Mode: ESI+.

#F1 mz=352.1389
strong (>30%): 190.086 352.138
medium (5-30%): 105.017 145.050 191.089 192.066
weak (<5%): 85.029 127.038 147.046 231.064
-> Ion C17H22NO7+, likely [M+H]+ of C17H21NO7; structure open. This scan alone may not settle the call. RT 79 s.
Annotated peaks: m/z 352.138 C17H22NO7+ precursor | m/z 192.066 C10H10NO3+ | m/z 190.086 C11H12NO2+ | m/z 145.050 C6H9O4+ | m/z 127.038 C6H7O3+ | m/z 105.017 C3H5O4+ | m/z 85.029 C4H5O2+
Possible structures for C17H21NO7 [M+H]+ (probability): 0.07 Cn1c(=O)cc(COC2OC(CO)C(O)C(O)C2O)c2ccccc21 (in silico) | 0.06 Cn1c(COC2OC(CO)C(O)C(O)C2O)cc(=O)c2ccccc21 (in silico) | 0.87 none of these

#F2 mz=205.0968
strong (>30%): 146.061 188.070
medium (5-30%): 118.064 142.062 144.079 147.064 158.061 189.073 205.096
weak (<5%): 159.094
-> Ion C11H13N2O2+, likely [M+H]+ of C11H12N2O2; structure open. This scan alone may not settle the call. RT 71 s.
Annotated peaks: m/z 205.096 C11H13N2O2+ precursor | m/z 188.070 C11H10NO2+ loss of NH3 | m/z 158.061 C10H8NO+ loss of CH5NO | m/z 146.061 C9H8NO+ loss of C2H5NO
Possible structures for C11H12N2O2 [M+H]+ (probability): 0.17 Tryptophan, NC(Cc1c[nH]c2ccccc12)C(=O)O | 0.05 2-(1H-indol-3-ylmethylamino)acetic acid, O=C(O)CNCc1c[nH]c2ccccc12 | 0.78 none of these

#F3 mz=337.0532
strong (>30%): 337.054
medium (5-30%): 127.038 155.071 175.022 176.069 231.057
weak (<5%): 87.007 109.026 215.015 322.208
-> Best ion formula, uncertain: C13H14NaO9+. This scan alone may not settle the call. RT 75 s.

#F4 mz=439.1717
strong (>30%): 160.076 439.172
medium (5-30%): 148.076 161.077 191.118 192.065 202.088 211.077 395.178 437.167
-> Ion C20H27N2O9+, likely [M+H]+ of C20H26N2O9; structure open. RT 75 s.
Annotated peaks: m/z 192.065 C10H10NO3+ | m/z 191.118 C11H15N2O+ | m/z 160.076 C10H10NO+ | m/z 148.076 C9H10NO+
Possible structures for C20H26N2O9 [M+H]+ (probability): 0.12 CNCCc1c[nH]c2ccc(OC3OC(COC(=O)CC(=O)O)C(O)C(O)C3O)cc12 (in silico) | 0.88 none of these

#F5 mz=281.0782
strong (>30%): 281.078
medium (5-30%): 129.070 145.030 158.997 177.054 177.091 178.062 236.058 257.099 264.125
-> Best ion formula, uncertain: C15H14NaO4+. RT 96 s.

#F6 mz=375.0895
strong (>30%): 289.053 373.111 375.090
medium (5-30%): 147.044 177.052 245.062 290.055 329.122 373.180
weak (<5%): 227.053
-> Ion C13H20NaO11+, likely [M+Na]+ of C13H20O11; structure open. RT 71 s.

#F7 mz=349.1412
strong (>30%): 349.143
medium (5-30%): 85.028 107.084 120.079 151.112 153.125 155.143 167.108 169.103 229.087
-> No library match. No confident formula. Fragments with one fitting formula: 85.028 C4H5O2+. RT 104 s.

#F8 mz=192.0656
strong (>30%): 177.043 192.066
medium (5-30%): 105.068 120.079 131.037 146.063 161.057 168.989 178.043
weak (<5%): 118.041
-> Ion C10H10NO3+, likely [M+H]+ of C10H9NO3; structure open. RT 108 s.
Annotated peaks: m/z 192.066 C10H10NO3+ precursor | m/z 177.043 C9H7NO3+•
Possible structures for C10H9NO3 [M+H]+ (probability): 0.08 7-hydroxy-6-methoxy-1H-quinolin-2-one, COc1cc2ccc(O)nc2cc1O | 0.05 4-hydroxy-8-methoxy-1H-quinolin-2-one, COc1cccc2c(O)cc(=O)[nH]c12 | 0.87 none of these

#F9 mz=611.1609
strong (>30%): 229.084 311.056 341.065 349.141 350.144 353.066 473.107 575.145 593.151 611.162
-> Composition C27H31O16+; not identified further. RT 102 s.

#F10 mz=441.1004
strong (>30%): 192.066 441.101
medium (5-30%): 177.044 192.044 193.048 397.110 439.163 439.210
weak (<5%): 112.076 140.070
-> Composition C17H22NaO12+; not identified further. This scan alone may not settle the call. RT 84 s.

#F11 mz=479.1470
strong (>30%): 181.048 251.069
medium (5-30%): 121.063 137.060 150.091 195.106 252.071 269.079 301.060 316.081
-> Best ion formula, uncertain: C28H24NaO6+. RT 105 s.
Annotated peaks: m/z 269.079 C14H14NaO4+ | m/z 251.069 C14H12NaO3+ | m/z 137.060 C8H9O2+

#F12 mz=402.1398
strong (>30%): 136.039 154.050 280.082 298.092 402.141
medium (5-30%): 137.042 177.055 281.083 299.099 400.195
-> Ion C17H24NO10+, likely [M+H]+ of C17H23NO10; structure open. RT 77 s.
Annotated peaks: m/z 402.141 C17H24NO10+ precursor | m/z 298.092 C13H16NO7+ | m/z 280.082 C13H14NO6+ | m/z 177.055 C10H9O3+ | m/z 154.050 C7H8NO3+ | m/z 136.039 C7H6NO2+
Possible structures for C17H23NO10 [M+H]+ (probability): 0.16 CC(C)(OC1OC(COC(=O)c2cc(N)ccc2O)C(O)C(O)C1O)C(=O)O (in silico) | 0.03 CC(CC(=O)O)OC1OC(COC(=O)c2cc(N)ccc2O)C(O)C(O)C1O (in silico) | 0.81 none of these

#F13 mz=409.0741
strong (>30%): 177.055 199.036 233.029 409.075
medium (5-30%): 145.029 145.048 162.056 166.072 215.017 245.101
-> Ion C16H18NaO11+, likely [M+Na]+ of C16H18O11; structure open. RT 75 s.
Annotated peaks: m/z 409.075 C16H18NaO11+ precursor | m/z 233.029 C8H9O8+ | m/z 215.017 C6H8NaO7+ | m/z 199.036 C10H8NaO3+ | m/z 177.055 C10H9O3+ | m/z 145.029 C9H5O2+
Possible structures for C16H18O11 [M+Na]+ (probability): 0.14 O-Feruloylgalactaric acid, COc1cc(C=CC(=O)OC(C(=O)O)C(O)C(O)C(O)C(=O)O)ccc1O | 0.86 none of these

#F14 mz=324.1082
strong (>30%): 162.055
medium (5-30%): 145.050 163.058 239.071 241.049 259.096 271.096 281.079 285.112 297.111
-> Ion C15H18NO7+, likely [M+H]+ of C15H17NO7; structure open. RT 79 s.
Annotated peaks: m/z 241.049 C14H9O4+ loss of CH9NO3 | m/z 162.055 C9H8NO2+ | m/z 145.050 C6H9O4+

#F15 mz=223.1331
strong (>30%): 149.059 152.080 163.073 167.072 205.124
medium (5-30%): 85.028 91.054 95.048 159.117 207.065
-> Composition C13H19O3+; not identified further. RT 110 s.

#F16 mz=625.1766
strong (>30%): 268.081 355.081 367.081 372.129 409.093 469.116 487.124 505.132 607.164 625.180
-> Composition C28H33O16+; not identified further. RT 97 s.

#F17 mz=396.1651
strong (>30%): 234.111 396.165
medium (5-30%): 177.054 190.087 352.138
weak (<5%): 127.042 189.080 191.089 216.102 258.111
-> Ion C19H26NO8+, likely [M+H]+ of C19H25NO8; structure open. RT 85 s.
Annotated peaks: m/z 396.165 C19H26NO8+ precursor | m/z 352.138 C17H22NO7+ loss of C2H4O | m/z 258.111 C12H18O6+• | m/z 216.102 C13H14NO2+ | m/z 190.087 C11H12NO2+ | m/z 177.054 C10H9O3+ | m/z 127.042 C9H5N+•

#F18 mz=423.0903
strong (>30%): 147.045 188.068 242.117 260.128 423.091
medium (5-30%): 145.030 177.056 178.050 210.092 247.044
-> Composition C17H20NaO11+; not identified further. This scan alone may not settle the call. RT 104 s.

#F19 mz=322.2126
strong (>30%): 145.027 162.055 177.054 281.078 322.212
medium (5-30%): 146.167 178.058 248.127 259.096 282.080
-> Ion C17H28N3O3+, likely [M+H]+ of C17H27N3O3; structure open. This scan alone may not settle the call. RT 76 s.
Annotated peaks: m/z 322.212 C17H28N3O3+ precursor | m/z 177.054 C10H9O3+ | m/z 162.055 C9H8NO2+
Possible structures for C17H27N3O3 [M+H]+ (probability): 0.30 COc1cc(C=CC(=O)NCCCCNCCCN)ccc1O | 0.06 COc1cc(C=CC(=O)NCCCNCCCCN)ccc1O (in silico) | 0.64 none of these

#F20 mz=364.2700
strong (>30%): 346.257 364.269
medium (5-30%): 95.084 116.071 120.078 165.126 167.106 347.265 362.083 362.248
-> Composition C18H38NO6+; not identified further. This scan alone may not settle the call. RT 105 s.

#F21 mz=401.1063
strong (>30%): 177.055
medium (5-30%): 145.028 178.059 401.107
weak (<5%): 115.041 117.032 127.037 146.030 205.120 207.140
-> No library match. No confident formula. RT 107 s.

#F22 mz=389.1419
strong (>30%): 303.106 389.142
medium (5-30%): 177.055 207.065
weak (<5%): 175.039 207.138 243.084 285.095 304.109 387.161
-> Ion C15H26NaO10+, likely [M+Na]+ of C15H26O10; structure open. RT 100 s.
Annotated peaks: m/z 389.142 C15H26NaO10+ precursor | m/z 303.106 C11H20NaO8+ loss of C4H6O2 | m/z 285.095 C11H18NaO7+ | m/z 243.084 C9H16NaO6+ | m/z 207.065 C11H11O4+ | m/z 177.055 C10H9O3+ | m/z 175.039 C10H7O3+

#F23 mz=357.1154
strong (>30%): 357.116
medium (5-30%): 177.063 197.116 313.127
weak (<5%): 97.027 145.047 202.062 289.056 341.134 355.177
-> Best ion formula, uncertain: C14H22NaO9+. This scan alone may not settle the call. RT 114 s.

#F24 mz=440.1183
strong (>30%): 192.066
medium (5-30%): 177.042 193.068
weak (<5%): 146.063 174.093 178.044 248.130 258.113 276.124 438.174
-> Ion C19H22NO11+, likely [M+H]+ of C19H21NO11; structure open. Class: Organooxygen compounds. RT 107 s.
Annotated peaks: m/z 192.066 C10H10NO3+ | m/z 177.042 C9H7NO3+•

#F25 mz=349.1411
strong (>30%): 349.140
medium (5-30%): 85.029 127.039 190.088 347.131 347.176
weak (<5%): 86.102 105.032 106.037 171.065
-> Composition C20H22NaO4+; not identified further. This ion alone may not settle the call. RT 68 s.

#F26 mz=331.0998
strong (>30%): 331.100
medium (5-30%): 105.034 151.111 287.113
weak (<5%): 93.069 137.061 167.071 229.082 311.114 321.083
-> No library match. No confident formula. Fragments with one fitting formula: 167.071 C9H11O3+. RT 81 s.

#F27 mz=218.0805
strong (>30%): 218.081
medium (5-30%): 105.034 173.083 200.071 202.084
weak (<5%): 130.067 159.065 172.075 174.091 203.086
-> Composition C12H12NO3+; not identified further. RT 71 s.

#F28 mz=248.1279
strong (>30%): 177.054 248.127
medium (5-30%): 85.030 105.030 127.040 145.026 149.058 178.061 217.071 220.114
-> Best ion formula, uncertain: C14H18NO3+. RT 90 s.
Annotated peaks: m/z 248.127 C14H18NO3+ precursor | m/z 177.054 C10H9O3+ loss of C4H9N | m/z 127.040 C6H7O3+

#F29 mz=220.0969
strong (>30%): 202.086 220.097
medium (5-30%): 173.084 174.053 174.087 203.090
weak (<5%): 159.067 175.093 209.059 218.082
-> Composition C12H14NO3+; not identified further. This scan alone may not settle the call. RT 83 s.
Annotated peaks: m/z 220.097 C12H14NO3+ precursor | m/z 202.086 C12H12NO2+ loss of H2O

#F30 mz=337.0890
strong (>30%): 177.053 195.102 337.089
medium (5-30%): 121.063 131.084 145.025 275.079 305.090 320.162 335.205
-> Best ion formula, uncertain: C14H18NaO8+. This scan alone may not settle the call. RT 113 s.

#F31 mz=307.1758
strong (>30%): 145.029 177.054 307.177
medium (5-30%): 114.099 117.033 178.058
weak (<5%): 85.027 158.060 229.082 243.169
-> [M+H]+ of C15H22N4O3, probably Feruloyl agmatine, COc1cc(C=CC(=O)NCCCCNC(=N)N)ccc1O. Class: Cinnamic acids and derivatives. RT 80 s.
Annotated peaks: m/z 307.177 C15H23N4O3+ precursor | m/z 177.054 C10H9O3+ feruloyl acylium | m/z 158.060 C10H8NO+ | m/z 145.029 C9H5O2+ | m/z 117.033 C8H5O+
Possible structures for C15H22N4O3 [M+H]+ (probability): 0.74 Feruloyl agmatine, COc1cc(C=CC(=O)NCCCCNC(=N)N)ccc1O | 0.26 none of these

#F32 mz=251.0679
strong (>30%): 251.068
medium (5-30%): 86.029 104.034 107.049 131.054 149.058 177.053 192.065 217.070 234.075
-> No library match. No confident formula. Fragments with one fitting formula: 107.049 C7H7O+, 104.034 C3H6NO3+. RT 94 s.

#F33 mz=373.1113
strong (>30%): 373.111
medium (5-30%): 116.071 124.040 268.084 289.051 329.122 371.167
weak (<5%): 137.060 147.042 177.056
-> Best ion formula, uncertain: C14H22NaO10+. This scan alone may not settle the call. RT 78 s.

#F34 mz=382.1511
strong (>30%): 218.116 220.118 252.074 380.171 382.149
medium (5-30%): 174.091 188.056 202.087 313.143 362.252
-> Best ion formula, uncertain: C18H24NO8+. This ion alone may not settle the call. RT 72 s.

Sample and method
Organism or sample type: Citrus sinensis
Mass spectrometer: maXis 4G
Preparation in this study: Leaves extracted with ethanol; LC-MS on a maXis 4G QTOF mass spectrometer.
Material: leaf
Extract: ethanol
Method: maXis 4G LC-MS
Title: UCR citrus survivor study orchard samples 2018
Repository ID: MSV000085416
